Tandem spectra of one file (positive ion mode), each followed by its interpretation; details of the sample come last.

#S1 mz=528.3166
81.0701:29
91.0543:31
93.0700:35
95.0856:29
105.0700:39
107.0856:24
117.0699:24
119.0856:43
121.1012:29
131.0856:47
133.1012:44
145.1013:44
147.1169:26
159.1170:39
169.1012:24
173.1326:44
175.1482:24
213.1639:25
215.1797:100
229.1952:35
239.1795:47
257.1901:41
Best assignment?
Ion formula probably C27H46NO9+. Estimated probability 0.60. Eluted at 571 s.

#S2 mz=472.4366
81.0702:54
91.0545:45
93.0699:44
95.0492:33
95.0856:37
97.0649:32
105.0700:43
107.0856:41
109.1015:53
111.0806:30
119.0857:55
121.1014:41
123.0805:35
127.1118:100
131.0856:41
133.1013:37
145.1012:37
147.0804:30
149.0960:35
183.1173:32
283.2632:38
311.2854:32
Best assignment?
Likely formula C28H54O4 ([M+NH4]+, ion C28H58NO4+). This scan alone may not settle the call. Estimated probability 0.76. Eluted at 617 s.
Structure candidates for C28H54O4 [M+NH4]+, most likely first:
10-O-decyl 1-O-octyl decanedioate, CCCCCCCCCCOC(=O)CCCCCCCCC(=O)OCCCCCCCC, p=0.24
10-octadecoxy-10-oxodecanoic acid, CCCCCCCCCCCCCCCCCCOC(=O)CCCCCCCCC(=O)O, p=0.05
dinonyl decanedioate, CCCCCCCCCOC(=O)CCCCCCCCC(=O)OCCCCCCCCC, p=0.04
bis(7-methyloctyl) decanedioate, CC(C)CCCCCCOC(=O)CCCCCCCCC(=O)OCCCCCCC(C)C, p=0.03
something else, p=0.64

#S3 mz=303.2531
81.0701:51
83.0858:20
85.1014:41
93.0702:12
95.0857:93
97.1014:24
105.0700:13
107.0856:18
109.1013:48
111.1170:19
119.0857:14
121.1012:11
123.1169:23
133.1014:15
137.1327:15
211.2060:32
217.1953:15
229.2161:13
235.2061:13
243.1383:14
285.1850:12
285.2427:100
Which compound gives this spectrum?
Losses from the precursor: H2O to 285.2427. A weak lead: MG 14:0, C17H34O4, [M+H]+. Estimated probability 0.63. Eluted at 589 s.

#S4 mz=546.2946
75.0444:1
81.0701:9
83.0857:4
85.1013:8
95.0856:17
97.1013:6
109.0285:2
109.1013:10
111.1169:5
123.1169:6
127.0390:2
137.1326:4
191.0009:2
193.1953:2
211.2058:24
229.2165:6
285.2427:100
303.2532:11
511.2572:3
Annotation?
A weak lead: SQMG 14:0, C23H44O11S, [M+NH4]+. Estimated probability 0.67. Eluted at 591 s.

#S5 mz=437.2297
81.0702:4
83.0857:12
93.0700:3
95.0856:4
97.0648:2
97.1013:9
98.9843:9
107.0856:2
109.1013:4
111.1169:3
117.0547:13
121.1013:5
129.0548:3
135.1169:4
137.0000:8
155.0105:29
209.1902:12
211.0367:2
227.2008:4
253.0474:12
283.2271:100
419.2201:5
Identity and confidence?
Ion formula probably C20H38O8P+. Estimated probability 0.55. Eluted at 554 s.

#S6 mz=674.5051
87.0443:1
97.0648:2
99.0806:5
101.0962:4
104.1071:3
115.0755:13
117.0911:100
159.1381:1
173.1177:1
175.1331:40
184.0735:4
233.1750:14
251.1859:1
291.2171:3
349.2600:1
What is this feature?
Likely PPG (11), CC(O)COC(C)COC(C)COC(C)COC(C)COC(C)COC(C)COC(C)COC(C)COC(C)COC(C)CO (C33H68O12, [M+NH4]+). Class: Organooxygen compounds. Estimated probability 0.71. Eluted at 563 s.
Structure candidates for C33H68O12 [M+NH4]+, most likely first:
PPG (11), CC(O)COC(C)COC(C)COC(C)COC(C)COC(C)COC(C)COC(C)COC(C)COC(C)COC(C)CO, p=0.71
something else, p=0.29

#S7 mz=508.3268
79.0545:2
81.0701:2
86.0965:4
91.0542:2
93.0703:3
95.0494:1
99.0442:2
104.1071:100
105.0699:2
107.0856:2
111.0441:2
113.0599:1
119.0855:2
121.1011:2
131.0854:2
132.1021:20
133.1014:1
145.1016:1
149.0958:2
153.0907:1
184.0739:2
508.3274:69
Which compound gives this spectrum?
Tentatively CCC=CCC=CCC=CCC=CCC=CCC(=O)OCC(O)COC(OCC[N+](C)(C)C)C(=O)[O-] or a related isomer (C28H45NO7, [M+H]+). Estimated probability 0.69. Eluted at 558 s.
Structure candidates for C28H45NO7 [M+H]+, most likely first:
CCC=CCC=CCC=CCC=CCC=CCC(=O)OCC(O)COC(OCC[N+](C)(C)C)C(=O)[O-], p=0.69
something else, p=0.31

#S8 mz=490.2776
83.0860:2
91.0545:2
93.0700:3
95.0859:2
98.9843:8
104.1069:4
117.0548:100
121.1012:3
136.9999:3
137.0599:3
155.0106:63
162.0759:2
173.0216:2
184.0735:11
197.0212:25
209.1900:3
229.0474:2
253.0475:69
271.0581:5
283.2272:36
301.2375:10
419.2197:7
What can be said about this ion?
Ion formula probably C20H45NO10P+. Another ion of the same compound would help confirm this. Estimated probability 0.86. Eluted at 555 s.

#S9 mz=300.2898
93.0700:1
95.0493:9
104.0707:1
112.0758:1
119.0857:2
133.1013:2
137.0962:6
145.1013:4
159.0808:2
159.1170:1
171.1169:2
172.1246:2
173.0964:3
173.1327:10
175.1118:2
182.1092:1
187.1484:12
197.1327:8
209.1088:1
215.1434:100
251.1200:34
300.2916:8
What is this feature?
Ion formula probably C18H38NO2+. Much of the strong signal is not assigned to this ion. Eluted at 581 s.

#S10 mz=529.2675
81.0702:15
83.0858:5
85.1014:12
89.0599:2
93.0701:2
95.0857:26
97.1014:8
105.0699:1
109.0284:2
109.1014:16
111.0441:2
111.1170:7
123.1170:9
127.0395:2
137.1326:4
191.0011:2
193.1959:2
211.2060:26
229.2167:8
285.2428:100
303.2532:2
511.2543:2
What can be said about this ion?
Probably SQMG 14:0, C23H44O11S, as [M+H]+. Estimated probability 0.83. Eluted at 590 s.

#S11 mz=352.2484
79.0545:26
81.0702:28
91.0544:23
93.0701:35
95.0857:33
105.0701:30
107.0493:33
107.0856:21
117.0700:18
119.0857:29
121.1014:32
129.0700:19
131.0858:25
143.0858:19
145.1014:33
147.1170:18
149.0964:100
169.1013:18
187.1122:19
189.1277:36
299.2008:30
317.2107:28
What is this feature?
Losses from the precursor: H2O + NH3 to 317.2107. Peaks explained: 189.1277 C13H17O+, 149.0964 C10H13O+, 145.1014 C11H13+, 107.0493 C7H7O+, 95.0857 C7H11+, 93.0701 C7H9+. A weak lead: FA 20:5;O2, C20H30O4, [M+NH4]+. Estimated probability 0.53. Eluted at 562 s.

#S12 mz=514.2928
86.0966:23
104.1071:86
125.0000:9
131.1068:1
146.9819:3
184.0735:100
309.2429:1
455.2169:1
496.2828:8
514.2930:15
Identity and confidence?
Probably LPC 18:5, C26H44NO7P, as [M+H]+. Estimated probability 0.74. Eluted at 552 s.

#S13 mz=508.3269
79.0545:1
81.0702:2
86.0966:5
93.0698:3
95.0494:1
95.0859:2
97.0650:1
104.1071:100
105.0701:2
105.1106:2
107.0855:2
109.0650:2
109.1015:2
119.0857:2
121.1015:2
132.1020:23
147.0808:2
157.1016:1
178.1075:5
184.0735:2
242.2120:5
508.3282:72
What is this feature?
Peaks explained: 132.1020 C6H14NO2+, 104.1071 C5H14NO+. Tentatively CCC=CCC=CCC=CCC=CCC=CCC(=O)OCC(O)COC(OCC[N+](C)(C)C)C(=O)[O-] or a related isomer (C28H45NO7, [M+H]+). Estimated probability 0.69. Eluted at 552 s.
Structure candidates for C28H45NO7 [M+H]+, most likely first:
CCC=CCC=CCC=CCC=CCC=CCC(=O)OCC(O)COC(OCC[N+](C)(C)C)C(=O)[O-], p=0.69
something else, p=0.31

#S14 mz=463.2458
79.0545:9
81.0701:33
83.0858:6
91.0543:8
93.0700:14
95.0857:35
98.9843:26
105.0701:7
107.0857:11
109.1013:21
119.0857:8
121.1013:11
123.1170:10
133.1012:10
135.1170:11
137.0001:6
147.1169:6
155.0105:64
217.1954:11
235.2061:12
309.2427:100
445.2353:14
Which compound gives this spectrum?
Losses from the precursor: H2O to 445.2353. Ion formula probably C22H40O8P+. Estimated probability 0.56. Eluted at 593 s.

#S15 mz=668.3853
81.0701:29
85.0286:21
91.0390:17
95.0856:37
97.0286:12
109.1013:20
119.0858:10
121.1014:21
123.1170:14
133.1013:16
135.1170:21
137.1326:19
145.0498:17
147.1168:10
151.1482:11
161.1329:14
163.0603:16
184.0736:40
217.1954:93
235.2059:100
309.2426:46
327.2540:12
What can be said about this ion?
Ranked ion formulas (unconfirmed): C31H58NO14+, score 0.83. Assuming C31H58NO14+: main product ions: 309.2426 C19H33O3+, 235.2059 C16H27O+, 217.1954 C16H25+, 121.1014 C9H13+, 95.0856 C7H11+, 81.0701 C6H9+. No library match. Eluted at 556 s.

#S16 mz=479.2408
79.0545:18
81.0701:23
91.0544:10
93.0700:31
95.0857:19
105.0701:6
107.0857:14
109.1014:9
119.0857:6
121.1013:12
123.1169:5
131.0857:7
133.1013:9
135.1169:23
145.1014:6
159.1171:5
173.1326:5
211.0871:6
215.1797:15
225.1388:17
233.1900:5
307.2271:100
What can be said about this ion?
Probably LPG 16:3, C22H39O9P, as [M+H]+. Estimated probability 0.87. Eluted at 565 s.

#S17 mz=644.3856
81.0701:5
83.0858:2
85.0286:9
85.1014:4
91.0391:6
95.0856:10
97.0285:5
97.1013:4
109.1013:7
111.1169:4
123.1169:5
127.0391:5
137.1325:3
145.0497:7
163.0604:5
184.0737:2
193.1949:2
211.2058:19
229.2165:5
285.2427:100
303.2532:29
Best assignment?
Ion formula probably C29H58NO14+. Eluted at 566 s.

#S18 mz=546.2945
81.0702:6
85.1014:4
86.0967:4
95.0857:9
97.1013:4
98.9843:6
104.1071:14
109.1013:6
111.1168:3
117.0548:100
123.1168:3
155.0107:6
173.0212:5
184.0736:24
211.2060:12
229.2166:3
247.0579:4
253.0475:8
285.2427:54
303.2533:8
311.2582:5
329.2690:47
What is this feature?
A weak lead: SQMG 14:0, C23H44O11S, [M+NH4]+. This scan alone may not settle the call. Estimated probability 0.62. Eluted at 602 s.

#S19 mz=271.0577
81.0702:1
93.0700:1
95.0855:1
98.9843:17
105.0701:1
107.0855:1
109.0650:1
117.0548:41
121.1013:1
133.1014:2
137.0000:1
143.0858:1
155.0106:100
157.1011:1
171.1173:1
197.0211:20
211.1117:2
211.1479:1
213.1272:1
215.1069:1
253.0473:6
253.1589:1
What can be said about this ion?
By mass alone: 117.0548 C5H9O3+. Ranked ion formulas (unconfirmed): C8H16O8P+, score 0.77; C13H12NaO5+, score 0.20. The first would be C8H15O8P as [M+H]+. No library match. Eluted at 555 s.

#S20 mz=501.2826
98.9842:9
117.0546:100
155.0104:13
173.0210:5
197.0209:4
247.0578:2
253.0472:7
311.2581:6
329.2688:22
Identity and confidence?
A weak lead: LPG 16:0;O, C22H45O10P, [M+H]+. Estimated probability 0.63. Eluted at 603 s.

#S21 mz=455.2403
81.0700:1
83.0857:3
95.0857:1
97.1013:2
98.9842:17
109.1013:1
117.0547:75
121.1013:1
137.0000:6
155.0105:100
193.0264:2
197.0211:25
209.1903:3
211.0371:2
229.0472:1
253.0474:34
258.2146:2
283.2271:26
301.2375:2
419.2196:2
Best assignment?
Fragment formulas: 283.2271 C17H31O3+, 253.0474 C8H14O7P+, 155.0105 C3H8O5P+, 117.0547 C5H9O3+. Probably LPG 14:1, C20H39O9P, as [M+H]+. Estimated probability 0.83. Eluted at 554 s.

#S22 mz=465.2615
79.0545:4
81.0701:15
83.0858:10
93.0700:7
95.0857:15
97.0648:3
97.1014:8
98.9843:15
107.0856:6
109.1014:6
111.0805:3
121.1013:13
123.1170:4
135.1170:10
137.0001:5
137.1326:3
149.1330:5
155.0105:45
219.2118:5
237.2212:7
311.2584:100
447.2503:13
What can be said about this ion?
Losses from the precursor: H2O to 447.2503. Ion formula probably C22H42O8P+. Estimated probability 0.81. Eluted at 619 s.

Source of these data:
Source given for the study: Ocean Environmental Samples
Mass spectrometer: Q Exactive
Method: Q Exactive
Data set: 220420 EcoHABMBARI0421 EnvMetabOrbi
Keywords: Ocean
MassIVE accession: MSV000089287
